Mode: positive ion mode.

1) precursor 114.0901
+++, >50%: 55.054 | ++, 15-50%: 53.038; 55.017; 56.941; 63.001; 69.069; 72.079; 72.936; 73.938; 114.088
Ion C6H12NO+, likely [M+H]+ of C6H11NO; structure open. Retention 1159 s.
Ranked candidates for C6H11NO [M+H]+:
  Caprolactam, OC1=NCCCCC1: 6%
  1-aminohex-5-en-2-one, C=CCCC(=O)CN: 4%
  other: 90%
Peaks:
  72.079 C4H10N+ loss of C2H2O
  69.069 C5H9+ loss of CH3NO
  55.054 C4H7+ loss of C2H5NO
  55.017 C3H3O+ loss of C3H9N
  53.038 C4H5+ loss of C2H7NO

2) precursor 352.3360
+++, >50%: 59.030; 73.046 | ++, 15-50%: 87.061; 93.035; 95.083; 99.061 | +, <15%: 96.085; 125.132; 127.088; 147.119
Small ions: 125.132 C9H17+. Formula: undetermined. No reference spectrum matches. Retention 1135 s.

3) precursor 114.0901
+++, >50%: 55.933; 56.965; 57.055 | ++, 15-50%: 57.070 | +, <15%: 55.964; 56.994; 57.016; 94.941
Ion formula probably C6H12NO+. This scan alone may not settle the call. Some main peaks are unassigned, so the spectrum may be mixed. Retention 1146 s.

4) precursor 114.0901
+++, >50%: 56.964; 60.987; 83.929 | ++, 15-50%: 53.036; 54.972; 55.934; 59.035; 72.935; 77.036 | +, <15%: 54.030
Ion formula C6H12NO+; adduct and structure open. This scan alone may not settle the call. Some main peaks are unassigned, so the spectrum may be mixed. Retention 1136 s.

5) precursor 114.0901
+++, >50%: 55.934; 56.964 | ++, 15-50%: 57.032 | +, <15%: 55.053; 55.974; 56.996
Ion formula C6H12NO+; adduct and structure open. This scan alone may not settle the call. Some main peaks are unassigned, so the spectrum may be mixed. Retention 1165 s.

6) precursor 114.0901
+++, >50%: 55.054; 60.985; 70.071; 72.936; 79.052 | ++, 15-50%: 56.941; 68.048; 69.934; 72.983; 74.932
Ion formula C6H12NO+; adduct and structure open. Some main peaks are unassigned, so the spectrum may be mixed. Retention 1136 s.

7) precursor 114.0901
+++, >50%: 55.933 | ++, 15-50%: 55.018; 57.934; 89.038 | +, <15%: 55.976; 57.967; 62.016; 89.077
Ion formula C6H12NO+; adduct and structure open. This scan alone may not settle the call. Some main peaks are unassigned, so the spectrum may be mixed. Retention 1155 s.

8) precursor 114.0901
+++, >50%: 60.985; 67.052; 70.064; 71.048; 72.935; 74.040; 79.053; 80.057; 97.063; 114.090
Ion C6H12NO+, likely [M+H]+ of C6H11NO; structure open. Some main peaks are unassigned, so the spectrum may be mixed. Retention 1145 s.

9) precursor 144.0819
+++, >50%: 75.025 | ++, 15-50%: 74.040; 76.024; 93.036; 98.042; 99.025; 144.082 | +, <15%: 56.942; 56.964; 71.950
Losses from the precursor: C2H7N to 99.025. Formula: undetermined. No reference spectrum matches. Retention 1155 s.

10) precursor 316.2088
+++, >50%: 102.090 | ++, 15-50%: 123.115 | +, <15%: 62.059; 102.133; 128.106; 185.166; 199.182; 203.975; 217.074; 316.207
Ion C16H30NO5+, likely [M+H]+ of C16H29NO5; structure open. This scan alone may not settle the call. Retention 1146 s.
Peaks:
  316.207 precursor
  128.106 C7H14NO+
  123.115 C9H15+
  102.090 C5H12NO+
  62.059 C2H8NO+

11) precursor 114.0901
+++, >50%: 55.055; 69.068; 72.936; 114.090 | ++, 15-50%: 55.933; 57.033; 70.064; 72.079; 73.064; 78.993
Ion formula C6H12NO+; adduct and structure open. Some main peaks are unassigned, so the spectrum may be mixed. Retention 1164 s.

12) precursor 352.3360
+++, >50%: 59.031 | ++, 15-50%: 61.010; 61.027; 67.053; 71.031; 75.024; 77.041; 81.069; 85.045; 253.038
Small ions: 81.069 C6H9+, 67.053 C5H7+. Formula: undetermined. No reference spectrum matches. Retention 1135 s.

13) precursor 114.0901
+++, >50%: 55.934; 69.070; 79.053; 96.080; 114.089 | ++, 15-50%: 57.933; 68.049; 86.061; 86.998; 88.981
Losses from the precursor: H2O to 96.080, H2O + NH3 to 79.053, CH3NO to 69.070, C2H6O to 68.049. Small ions: 96.080 C6H10N+, 69.070 C5H9+, 68.049 C4H6N+. Formula: undetermined. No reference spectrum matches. Retention 1155 s.

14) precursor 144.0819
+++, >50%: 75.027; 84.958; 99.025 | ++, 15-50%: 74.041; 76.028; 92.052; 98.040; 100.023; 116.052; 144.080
Losses from the precursor: C2H7N to 99.025, C2H6O to 98.040. Formula: undetermined. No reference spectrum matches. Retention 1137 s.

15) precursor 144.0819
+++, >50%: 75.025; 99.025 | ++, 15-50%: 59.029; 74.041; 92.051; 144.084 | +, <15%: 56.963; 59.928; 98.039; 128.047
Losses from the precursor: C2H7N to 99.025, C2H6O to 98.039. Formula: undetermined. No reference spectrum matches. Retention 1151 s.

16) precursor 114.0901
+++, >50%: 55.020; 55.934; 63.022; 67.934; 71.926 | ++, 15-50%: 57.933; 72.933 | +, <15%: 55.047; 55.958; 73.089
Ion formula probably C6H12NO+. This scan alone may not settle the call. Some main peaks are unassigned, so the spectrum may be mixed. Retention 1160 s.

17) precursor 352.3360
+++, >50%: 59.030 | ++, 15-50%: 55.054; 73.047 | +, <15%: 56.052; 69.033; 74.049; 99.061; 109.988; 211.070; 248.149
Small ions: 55.054 C4H7+. Formula: undetermined. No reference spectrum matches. Retention 1141 s.

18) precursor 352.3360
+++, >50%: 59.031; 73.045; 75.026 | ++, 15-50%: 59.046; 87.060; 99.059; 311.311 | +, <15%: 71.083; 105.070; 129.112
Formula: undetermined. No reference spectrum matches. Retention 1165 s.

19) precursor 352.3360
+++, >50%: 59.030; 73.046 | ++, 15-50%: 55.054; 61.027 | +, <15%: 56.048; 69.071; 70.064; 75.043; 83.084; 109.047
Small ions: 83.084 C6H11+, 75.043 C3H7O2+, 70.064 C4H8N+, 56.048 C3H6N+, 55.054 C4H7+. Formula: undetermined. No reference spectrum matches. Retention 1161 s.

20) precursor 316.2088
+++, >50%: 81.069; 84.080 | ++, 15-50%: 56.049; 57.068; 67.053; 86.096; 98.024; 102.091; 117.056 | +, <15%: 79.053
Ion C16H30NO5+, likely [M+H]+ of C16H29NO5; structure open. Retention 1157 s.
Peaks:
  117.056 C8H7N+•
  102.091 C5H12NO+
  98.024 C4H4NO2+
  86.096 C5H12N+
  84.080 C5H10N+
  81.069 C6H9+
  79.053 C6H7+
  56.049 C3H6N+

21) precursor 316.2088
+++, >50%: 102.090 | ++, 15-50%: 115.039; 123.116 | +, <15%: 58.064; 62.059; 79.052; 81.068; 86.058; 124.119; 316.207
Ion C16H30NO5+, likely [M+H]+ of C16H29NO5; structure open. Retention 1150 s.
Ranked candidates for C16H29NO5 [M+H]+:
  COC(=O)CCC(=O)OCCN1C(C)(C)CC(O)CC1(C)C: 11%
  CC1(C)CC(OC(=O)CCCC(=O)O)CC(C)(C)N1CCO (in silico): 3%
  COC(=O)CCC(=O)OC1CC(C)(C)N(CCO)C(C)(C)C1 (in silico): 3%
  other: 83%
Peaks:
  316.207 precursor
  123.116 C9H15+
  115.039 C5H7O3+
  102.090 C5H12NO+
  86.058 C4H8NO+
  62.059 C2H8NO+
  58.064 C3H8N+

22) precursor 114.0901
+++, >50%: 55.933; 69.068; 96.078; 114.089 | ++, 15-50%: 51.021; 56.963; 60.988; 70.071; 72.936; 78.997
Ion formula C6H12NO+; adduct and structure open. Some main peaks are unassigned, so the spectrum may be mixed. Retention 1169 s.

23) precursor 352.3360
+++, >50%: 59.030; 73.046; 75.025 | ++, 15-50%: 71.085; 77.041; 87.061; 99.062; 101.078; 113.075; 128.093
Small ions: 71.085 C5H11+. Formula: undetermined. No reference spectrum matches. Retention 1147 s.

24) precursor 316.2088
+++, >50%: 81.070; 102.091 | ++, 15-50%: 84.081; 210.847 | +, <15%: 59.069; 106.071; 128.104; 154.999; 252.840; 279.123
Ion C16H30NO5+, likely [M+H]+ of C16H29NO5; structure open. This scan alone may not settle the call. Retention 1150 s.
Peaks:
  102.091 C5H12NO+
  84.081 C5H10N+
  81.070 C6H9+

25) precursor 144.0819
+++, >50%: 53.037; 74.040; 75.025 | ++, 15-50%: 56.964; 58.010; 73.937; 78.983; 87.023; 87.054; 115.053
Small ions: 53.037 C4H5+. Formula: undetermined. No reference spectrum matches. Retention 1162 s.

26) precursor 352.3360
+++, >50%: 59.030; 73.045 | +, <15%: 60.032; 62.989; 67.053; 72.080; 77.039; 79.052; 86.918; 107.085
Small ions: 107.085 C8H11+, 77.039 C6H5+, 72.080 C4H10N+, 67.053 C5H7+. Formula: undetermined. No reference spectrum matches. Retention 1148 s.

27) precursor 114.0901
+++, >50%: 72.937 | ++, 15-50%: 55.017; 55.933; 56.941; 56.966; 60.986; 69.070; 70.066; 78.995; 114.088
Ion formula probably C6H12NO+. Some main peaks are unassigned, so the spectrum may be mixed. Retention 1141 s.

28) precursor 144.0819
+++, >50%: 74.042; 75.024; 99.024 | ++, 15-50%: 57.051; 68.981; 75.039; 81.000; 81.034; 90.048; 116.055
Losses from the precursor: C2H7N to 99.024. Formula: undetermined. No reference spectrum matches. Retention 1142 s.

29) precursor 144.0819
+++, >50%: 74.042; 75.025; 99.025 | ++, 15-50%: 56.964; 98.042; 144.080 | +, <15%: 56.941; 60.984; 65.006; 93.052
Losses from the precursor: C2H7N to 99.025. Formula: undetermined. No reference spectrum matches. Retention 1162 s.

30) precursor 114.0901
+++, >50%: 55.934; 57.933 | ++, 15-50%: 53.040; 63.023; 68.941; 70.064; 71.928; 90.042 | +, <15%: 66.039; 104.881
Ion formula probably C6H12NO+. Some main peaks are unassigned, so the spectrum may be mixed. Retention 1142 s.

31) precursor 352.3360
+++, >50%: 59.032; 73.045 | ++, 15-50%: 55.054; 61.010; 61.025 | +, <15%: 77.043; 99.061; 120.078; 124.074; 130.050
Small ions: 130.050 C5H8NO3+, 55.054 C4H7+. Formula: undetermined. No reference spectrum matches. Retention 1166 s.

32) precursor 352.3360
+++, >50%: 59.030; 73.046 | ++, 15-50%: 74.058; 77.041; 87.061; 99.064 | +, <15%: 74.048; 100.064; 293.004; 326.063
Formula: undetermined. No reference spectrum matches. Retention 1160 s.

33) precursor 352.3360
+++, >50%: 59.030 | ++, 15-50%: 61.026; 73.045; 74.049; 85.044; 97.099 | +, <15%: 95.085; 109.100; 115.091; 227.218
Small ions: 109.100 C8H13+, 95.085 C7H11+. Formula: undetermined. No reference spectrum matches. Retention 1140 s.

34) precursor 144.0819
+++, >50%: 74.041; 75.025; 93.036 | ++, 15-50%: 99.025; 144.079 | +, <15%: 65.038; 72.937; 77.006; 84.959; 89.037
Losses from the precursor: C2H7N to 99.025. Formula: undetermined. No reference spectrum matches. Retention 1166 s.

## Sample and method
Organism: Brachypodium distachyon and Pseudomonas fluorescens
MS platform: 6520 Quadrupole Time-of-Flight LC/MS
Sample metadata: strain: Bd21 and SBW25; material: plant growth solution
Project: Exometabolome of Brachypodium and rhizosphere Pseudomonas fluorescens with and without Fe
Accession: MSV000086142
